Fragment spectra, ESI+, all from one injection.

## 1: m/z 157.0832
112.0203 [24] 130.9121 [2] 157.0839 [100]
Ion formula probably C6H14NaO3+. This ion alone may not settle the call. Retention 3.6 min.

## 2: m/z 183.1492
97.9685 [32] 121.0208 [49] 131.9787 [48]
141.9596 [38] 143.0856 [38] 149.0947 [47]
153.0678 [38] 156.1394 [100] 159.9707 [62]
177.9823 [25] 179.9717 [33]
Ion formula probably C10H19N2O+. The call may need more than this one scan. Some main peaks are unassigned, so the spectrum may be mixed. Retention 3.7 min.

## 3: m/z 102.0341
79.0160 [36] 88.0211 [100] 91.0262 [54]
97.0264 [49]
Ion formula probably C7H4N+. This ion alone may not settle the call. Some main peaks are unassigned, so the spectrum may be mixed. Retention 3.9 min.

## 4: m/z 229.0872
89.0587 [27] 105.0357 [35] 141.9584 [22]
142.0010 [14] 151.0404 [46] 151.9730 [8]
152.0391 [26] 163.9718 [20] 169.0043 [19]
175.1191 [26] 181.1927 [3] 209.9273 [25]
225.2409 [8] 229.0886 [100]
Mass differences fit C6H6 to 151.0404. Formula: undetermined. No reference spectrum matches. Retention 4.0 min.

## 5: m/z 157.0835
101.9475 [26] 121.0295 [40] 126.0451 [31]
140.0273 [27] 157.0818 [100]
Ion formula probably C6H14NaO3+. This ion alone may not settle the call. Retention 4.1 min.

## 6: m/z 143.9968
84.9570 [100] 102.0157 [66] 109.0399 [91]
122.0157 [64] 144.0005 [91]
Reads as inorganic or metal-containing ion. A better scan would help confirm this. Retention 4.1 min.

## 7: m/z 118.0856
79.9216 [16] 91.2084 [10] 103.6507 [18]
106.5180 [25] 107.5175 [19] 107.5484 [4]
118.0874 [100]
Ion formula probably C5H12NO2+. A better scan would help confirm this. Retention 4.1 min.

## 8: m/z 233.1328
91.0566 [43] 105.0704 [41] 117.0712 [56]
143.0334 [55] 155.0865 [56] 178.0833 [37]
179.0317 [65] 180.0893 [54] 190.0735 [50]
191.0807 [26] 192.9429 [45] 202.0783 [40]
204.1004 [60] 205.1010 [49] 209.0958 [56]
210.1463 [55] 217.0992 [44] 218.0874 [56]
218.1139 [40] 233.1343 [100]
Ion formula probably C18H17+. Possibly formed in the source. Some main peaks are unassigned, so the spectrum may be mixed. Retention 4.2 min.

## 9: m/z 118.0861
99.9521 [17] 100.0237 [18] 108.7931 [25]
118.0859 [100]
Ion formula probably C5H12NO2+. Retention 4.3 min.

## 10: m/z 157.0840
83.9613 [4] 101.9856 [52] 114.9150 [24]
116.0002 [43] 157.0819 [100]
Ion formula probably C6H14NaO3+. This ion alone may not settle the call. Retention 4.5 min.

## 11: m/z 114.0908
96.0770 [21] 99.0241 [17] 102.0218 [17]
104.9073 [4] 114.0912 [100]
The ion is C6H12NO+. A better scan would help confirm this. Retention 4.7 min.

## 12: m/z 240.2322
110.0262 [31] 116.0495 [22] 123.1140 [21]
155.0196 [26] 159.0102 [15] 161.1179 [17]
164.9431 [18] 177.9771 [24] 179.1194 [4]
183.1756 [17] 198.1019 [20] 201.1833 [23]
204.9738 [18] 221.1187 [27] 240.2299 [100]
Ion formula probably C15H30NO+. A better scan would help confirm this. Some main peaks are unassigned, so the spectrum may be mixed. Retention 4.8 min.

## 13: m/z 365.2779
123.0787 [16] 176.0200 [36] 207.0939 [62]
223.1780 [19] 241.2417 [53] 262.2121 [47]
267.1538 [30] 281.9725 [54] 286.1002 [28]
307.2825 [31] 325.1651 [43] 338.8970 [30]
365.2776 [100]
Ion formula probably C19H38N2NaO3+. A better scan would help confirm this. Retention 4.8 min.

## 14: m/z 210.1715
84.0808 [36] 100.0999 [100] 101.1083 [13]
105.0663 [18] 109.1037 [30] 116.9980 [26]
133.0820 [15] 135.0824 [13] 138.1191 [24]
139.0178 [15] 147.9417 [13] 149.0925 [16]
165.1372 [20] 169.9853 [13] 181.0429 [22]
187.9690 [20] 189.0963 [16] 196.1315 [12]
Formula: undetermined. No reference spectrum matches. Retention 4.9 min.

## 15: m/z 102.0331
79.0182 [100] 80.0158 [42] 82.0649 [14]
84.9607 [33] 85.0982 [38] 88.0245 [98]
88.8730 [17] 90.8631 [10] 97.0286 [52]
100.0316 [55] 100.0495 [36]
Formula: undetermined. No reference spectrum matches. Retention 4.9 min.

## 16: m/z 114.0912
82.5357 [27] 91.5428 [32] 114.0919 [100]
The ion is C6H12NO+. A better scan would help confirm this. Retention 5.0 min.

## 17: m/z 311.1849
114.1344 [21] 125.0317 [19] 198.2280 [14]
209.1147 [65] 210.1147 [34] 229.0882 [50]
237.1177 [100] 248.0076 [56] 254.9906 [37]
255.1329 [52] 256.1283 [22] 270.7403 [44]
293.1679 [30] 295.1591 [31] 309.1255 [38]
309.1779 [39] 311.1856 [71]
Ion formula probably C17H27O5+. The call may need more than this one scan. Some main peaks are unassigned, so the spectrum may be mixed. Retention 5.1 min.

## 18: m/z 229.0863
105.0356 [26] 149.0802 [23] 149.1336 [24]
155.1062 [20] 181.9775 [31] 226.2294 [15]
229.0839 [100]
Ion formula probably C14H13O3+. A better scan would help confirm this. Some main peaks are unassigned, so the spectrum may be mixed. Retention 5.1 min.

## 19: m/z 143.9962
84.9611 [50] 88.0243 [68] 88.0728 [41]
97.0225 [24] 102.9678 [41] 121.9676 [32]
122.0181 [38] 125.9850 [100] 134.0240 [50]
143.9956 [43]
Reads as inorganic or metal-containing ion. A better scan would help confirm this. Retention 5.4 min.

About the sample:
Study organism: Homo sapiens
MS platform: maXis
Preparation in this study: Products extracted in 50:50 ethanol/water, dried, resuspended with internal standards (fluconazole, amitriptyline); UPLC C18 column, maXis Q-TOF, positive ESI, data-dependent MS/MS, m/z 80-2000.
Method: UPLC-Q-TOF maXis positive mode
Material: personal beauty product
Dataset: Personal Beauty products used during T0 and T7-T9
